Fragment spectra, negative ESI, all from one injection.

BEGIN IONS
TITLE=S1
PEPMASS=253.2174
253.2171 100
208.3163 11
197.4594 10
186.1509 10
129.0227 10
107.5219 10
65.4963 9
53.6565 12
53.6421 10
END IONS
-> Best ion formula, uncertain: C16H29O2-. A better scan would help confirm this. Observed at 0.7 min. CE 35.

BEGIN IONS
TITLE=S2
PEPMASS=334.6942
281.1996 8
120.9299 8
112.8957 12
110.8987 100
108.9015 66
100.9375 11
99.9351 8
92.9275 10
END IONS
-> Reads as inorganic or metal-containing ion. (p = 0.80). Observed at 0.7 min. CE 35.

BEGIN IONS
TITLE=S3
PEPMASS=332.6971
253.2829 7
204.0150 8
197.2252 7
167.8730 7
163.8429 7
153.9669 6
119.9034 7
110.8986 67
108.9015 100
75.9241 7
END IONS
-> Reads as inorganic or metal-containing ion. A better scan would help confirm this. (p = 0.78). Observed at 0.7 min. CE 35.

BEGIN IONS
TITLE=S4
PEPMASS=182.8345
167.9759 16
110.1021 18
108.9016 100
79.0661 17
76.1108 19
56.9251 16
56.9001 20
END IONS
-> Reads as inorganic or metal-containing ion. (p = 0.65). Observed at 0.5 min. CE 35.

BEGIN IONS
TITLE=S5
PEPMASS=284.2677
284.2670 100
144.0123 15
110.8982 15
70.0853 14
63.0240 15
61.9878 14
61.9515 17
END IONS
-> Composition C18H35O2-; not identified further. What was isolated is the M+1 isotope of that ion. Observed at 0.5 min. CE 35.

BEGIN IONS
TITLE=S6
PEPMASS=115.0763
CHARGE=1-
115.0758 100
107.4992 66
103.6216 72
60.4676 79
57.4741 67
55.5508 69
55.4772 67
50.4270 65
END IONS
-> Best ion formula, uncertain: C6H11O2-. A better scan would help confirm this. Much of the strong signal is not assigned to this ion. Observed at 0.5 min. CE 35.

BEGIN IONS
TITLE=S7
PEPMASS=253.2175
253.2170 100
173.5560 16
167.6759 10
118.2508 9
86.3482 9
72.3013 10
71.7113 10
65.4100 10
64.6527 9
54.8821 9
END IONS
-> Best ion formula, uncertain: C16H29O2-. A better scan would help confirm this. Observed at 0.8 min. CE 35.

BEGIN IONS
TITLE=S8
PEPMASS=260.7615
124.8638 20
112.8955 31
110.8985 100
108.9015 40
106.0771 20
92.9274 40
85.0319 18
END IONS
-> Reads as inorganic or metal-containing ion. A better scan would help confirm this. (p = 0.78). Observed at 0.7 min. CE 35.

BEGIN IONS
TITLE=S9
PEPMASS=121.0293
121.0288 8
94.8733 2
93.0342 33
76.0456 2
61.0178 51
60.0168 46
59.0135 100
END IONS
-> Losses from the precursor: CO to 93.0342. C7H5O2-; most likely C7H6O2 as [M-H]-. No structure assigned. Observed at 0.5 min. CE 35.

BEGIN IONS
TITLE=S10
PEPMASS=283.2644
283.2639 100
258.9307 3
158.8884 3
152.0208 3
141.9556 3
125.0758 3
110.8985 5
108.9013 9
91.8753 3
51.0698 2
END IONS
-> Best ion formula, uncertain: C18H35O2-. Observed at 0.4 min. CE 35.

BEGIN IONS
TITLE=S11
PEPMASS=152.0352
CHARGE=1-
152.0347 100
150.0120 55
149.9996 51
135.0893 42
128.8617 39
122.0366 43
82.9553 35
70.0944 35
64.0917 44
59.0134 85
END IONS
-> C7H6NO3-; most likely C7H7NO3 as [M-H]-. No structure assigned. Much of the strong signal is not assigned to this ion. Observed at 0.5 min. CE 35.

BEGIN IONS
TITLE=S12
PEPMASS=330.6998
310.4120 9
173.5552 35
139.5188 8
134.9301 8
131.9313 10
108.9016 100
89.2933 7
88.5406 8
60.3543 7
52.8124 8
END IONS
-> Reads as inorganic or metal-containing ion. A better scan would help confirm this. (p = 0.78). Observed at 0.4 min. CE 35.

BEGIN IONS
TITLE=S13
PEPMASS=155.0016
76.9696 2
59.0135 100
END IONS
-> Ranked ion formulas (unconfirmed): C3H7O5S- (79% of fragment height). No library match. Observed at 0.7 min. CE 35.

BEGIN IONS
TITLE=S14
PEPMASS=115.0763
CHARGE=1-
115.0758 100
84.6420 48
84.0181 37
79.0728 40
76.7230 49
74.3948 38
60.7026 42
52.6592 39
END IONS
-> Best ion formula, uncertain: C6H11O2-. A better scan would help confirm this. Much of the strong signal is not assigned to this ion. Observed at 0.7 min. CE 35.

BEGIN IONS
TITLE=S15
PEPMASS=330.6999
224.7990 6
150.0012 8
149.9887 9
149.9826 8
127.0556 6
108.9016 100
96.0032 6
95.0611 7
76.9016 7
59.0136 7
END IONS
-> Reads as inorganic or metal-containing ion. (p = 0.80). Observed at 0.5 min. CE 35.

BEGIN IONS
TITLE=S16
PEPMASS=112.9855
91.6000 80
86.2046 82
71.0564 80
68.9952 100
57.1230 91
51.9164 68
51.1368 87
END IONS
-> Losses from the precursor: CO2 to 68.9952. Best ion formula, uncertain: C2F3O2-. A better scan would help confirm this. Much of the strong signal is not assigned to this ion. The spectrum may be mixed. Observed at 0.7 min. CE 35.

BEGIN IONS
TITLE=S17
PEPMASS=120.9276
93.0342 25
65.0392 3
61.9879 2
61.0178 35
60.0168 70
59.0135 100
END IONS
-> No formula scored well. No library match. The spectrum may be mixed. Observed at 0.7 min. CE 35.

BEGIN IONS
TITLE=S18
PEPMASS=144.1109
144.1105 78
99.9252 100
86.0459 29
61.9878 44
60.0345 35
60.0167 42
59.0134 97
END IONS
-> Best ion formula, uncertain: C8H15O2-. What was isolated is the M+1 isotope of that ion. Observed at 0.8 min. CE 35.

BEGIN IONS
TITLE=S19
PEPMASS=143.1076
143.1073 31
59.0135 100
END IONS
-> C8H15O2-; most likely C8H16O2 as [M-H]-. No structure assigned. (p = 0.83). Observed at 0.4 min. CE 35.
Chance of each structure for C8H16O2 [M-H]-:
Hexyl acetate, CCCCCCOC(C)=O: 17%
something else: 83%

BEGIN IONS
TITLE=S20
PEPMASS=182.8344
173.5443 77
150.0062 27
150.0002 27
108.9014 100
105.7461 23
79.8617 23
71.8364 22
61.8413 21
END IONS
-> Reads as inorganic or metal-containing ion. A better scan would help confirm this. (p = 0.78). Observed at 0.7 min. CE 35.

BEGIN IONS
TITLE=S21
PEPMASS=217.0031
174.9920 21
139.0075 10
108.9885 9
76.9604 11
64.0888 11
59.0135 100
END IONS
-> Losses from the precursor: C2H2O to 174.9920. Ranked ion formulas (unconfirmed): C4H11O6P2- (65% of fragment height). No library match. Observed at 0.5 min. CE 35.

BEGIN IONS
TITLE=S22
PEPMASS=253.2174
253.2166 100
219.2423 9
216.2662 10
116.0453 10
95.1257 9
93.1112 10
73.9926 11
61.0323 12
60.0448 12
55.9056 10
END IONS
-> Best ion formula, uncertain: C16H29O2-. Observed at 0.5 min. CE 35.

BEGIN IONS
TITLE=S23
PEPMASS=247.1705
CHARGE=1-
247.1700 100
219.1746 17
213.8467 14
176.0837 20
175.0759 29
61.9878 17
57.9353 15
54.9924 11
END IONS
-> Losses from the precursor: CO to 219.1746. Best ion formula, uncertain: C16H23O2-. (p = 0.79). Observed at 0.7 min. CE 35.

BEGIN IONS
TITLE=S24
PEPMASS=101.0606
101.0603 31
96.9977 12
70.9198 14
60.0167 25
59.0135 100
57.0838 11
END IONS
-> Losses from the precursor: C3H6 to 59.0135. C5H9O2-; most likely C5H10O2 as [M-H]-. No structure assigned. A better scan would help confirm this. (p = 0.86). Observed at 0.8 min. CE 35.
Chance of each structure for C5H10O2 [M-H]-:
Propyl acetate, CCCOC(C)=O: 14%
Isopropyl acetate, CC(=O)OC(C)C: 5%
Methyl butyrate, CCCC(=O)OC: 3%
something else: 78%

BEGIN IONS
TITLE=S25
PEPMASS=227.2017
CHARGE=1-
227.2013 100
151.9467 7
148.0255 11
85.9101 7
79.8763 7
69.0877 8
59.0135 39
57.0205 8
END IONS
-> C14H27O2-; most likely C14H28O2 as [M-H]-. No structure assigned. Observed at 0.8 min. CE 35.

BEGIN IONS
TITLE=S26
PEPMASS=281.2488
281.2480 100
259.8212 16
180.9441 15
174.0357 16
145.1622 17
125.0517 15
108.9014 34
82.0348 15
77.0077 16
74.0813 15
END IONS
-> Best ion formula, uncertain: C18H33O2-. Much of the strong signal is not assigned to this ion. Observed at 0.6 min. CE 35.

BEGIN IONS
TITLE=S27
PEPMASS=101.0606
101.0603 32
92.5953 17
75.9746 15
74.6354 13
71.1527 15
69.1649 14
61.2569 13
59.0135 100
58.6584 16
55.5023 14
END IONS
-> Losses from the precursor: C3H6 to 59.0135. Composition C5H9O2-; not identified further. A better scan would help confirm this. Observed at 0.4 min. CE 35.

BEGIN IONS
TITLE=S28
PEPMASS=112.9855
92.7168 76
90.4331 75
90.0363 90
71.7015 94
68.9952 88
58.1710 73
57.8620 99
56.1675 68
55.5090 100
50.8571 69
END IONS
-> Losses from the precursor: CO2 to 68.9952. Best ion formula, uncertain: C2F3O2-. A better scan would help confirm this. Much of the strong signal is not assigned to this ion. The spectrum may be mixed. Observed at 0.4 min. CE 35.

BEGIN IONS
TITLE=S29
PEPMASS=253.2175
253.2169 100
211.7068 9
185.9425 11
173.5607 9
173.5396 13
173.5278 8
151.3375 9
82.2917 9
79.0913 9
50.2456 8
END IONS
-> Best ion formula, uncertain: C16H29O2-. A better scan would help confirm this. Observed at 0.4 min. CE 35.

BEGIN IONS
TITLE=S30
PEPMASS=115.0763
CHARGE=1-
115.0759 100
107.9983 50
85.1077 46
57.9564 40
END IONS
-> Best ion formula, uncertain: C6H11O2-. A better scan would help confirm this. Much of the strong signal is not assigned to this ion. Observed at 0.4 min. CE 35.

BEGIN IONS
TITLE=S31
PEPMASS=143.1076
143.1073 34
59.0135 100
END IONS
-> C8H15O2-; most likely C8H16O2 as [M-H]-. No structure assigned. A better scan would help confirm this. (p = 0.75). Observed at 0.5 min. CE 35.
Chance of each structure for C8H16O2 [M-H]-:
Hexyl acetate, CCCCCCOC(C)=O: 22%
something else: 78%

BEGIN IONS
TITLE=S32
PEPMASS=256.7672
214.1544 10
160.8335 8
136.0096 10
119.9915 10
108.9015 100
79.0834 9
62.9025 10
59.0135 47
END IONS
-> Reads as inorganic or metal-containing ion. A better scan would help confirm this. (p = 0.78) The spectrum may be mixed. Observed at 0.5 min. CE 35.

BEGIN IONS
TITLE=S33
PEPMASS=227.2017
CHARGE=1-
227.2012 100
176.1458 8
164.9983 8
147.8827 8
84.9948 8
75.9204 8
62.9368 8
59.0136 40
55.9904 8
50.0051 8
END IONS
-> Composition C14H27O2-; not identified further. Observed at 0.4 min. CE 35.

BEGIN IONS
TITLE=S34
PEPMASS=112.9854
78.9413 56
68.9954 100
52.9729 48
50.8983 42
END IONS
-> Reads as inorganic or metal-containing ion. (p = 0.65) The spectrum may be mixed. Observed at 0.5 min. CE 35.

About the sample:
Organism or sample type: Vibrio cholerae
Mass spectrometer: Thermo Fusion Orbitrap
Strain: N16961 background
Method: hilic neg
Material: bacterial cells
Sample: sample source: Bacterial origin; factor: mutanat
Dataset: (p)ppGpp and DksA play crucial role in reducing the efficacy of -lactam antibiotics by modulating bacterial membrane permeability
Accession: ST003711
